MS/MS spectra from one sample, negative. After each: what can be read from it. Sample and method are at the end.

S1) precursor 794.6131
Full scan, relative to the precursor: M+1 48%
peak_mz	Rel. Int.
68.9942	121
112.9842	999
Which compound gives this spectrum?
Best ion formula, uncertain: C44H85NNaO9-. Another ion of the same compound would help confirm this. Elutes at 22.0 min. CE 21.5.

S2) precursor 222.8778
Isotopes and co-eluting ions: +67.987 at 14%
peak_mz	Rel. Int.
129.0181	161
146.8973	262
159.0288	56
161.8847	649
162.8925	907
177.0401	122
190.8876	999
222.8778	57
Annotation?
Reads as inorganic or metal-containing ion. Elutes at 22.0 min. CE 21.5.

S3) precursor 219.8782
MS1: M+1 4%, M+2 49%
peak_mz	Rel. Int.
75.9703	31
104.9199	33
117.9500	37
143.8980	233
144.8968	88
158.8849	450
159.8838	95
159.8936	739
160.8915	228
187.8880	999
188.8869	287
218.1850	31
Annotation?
Reads as inorganic or metal-containing ion. Elutes at 22.0 min. CE 21.5.

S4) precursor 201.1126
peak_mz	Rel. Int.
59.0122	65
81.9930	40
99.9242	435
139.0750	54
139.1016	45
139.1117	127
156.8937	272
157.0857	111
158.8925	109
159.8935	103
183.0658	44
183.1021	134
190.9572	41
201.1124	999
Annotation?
Best ion formula, uncertain: C10H17O4-. This scan alone may not settle the call. The spectrum may be mixed. Elutes at 22.0 min. CE 21.5.

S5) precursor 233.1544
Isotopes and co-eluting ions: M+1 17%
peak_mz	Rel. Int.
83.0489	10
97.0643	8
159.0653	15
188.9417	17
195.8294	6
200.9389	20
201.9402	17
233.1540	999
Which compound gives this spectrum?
Reads as inorganic or metal-containing ion. This scan alone may not settle the call. Elutes at 22.0 min. CE 21.5.

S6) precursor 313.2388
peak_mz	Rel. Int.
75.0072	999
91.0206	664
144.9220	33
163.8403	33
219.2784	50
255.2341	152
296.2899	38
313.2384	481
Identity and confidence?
Ion C18H33O4-, likely [M-H]- of C18H34O4; structure open. Some main peaks are unassigned, so the spectrum may be mixed. Elutes at 21.9 min. CE 21.5.

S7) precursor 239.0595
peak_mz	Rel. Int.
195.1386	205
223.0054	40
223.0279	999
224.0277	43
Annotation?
Candidate ion formulas, none certain: C8H15O6S- 0.51; C11H12ClN2O2- 0.10. The first would be C8H16O6S as [M-H]-. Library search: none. The spectrum may be mixed. Elutes at 21.9 min. CE 21.5.

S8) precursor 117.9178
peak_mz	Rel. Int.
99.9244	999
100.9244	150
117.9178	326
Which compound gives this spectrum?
Reads as inorganic or metal-containing ion. This scan alone may not settle the call. The spectrum may be mixed. Elutes at 21.9 min. CE 21.5.

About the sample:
Organism or sample type: Solanum lycopersicum
Instrument: Thermo Q Exactive Plus Orbitrap
Study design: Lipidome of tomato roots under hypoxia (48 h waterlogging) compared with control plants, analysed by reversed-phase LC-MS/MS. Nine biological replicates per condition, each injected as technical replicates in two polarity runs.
Material: roots
Extract: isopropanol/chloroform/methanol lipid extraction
Method: C30 reversed phase, negative mode
Treatment: control (no waterlogging)
Strain: Moneymaker
Project: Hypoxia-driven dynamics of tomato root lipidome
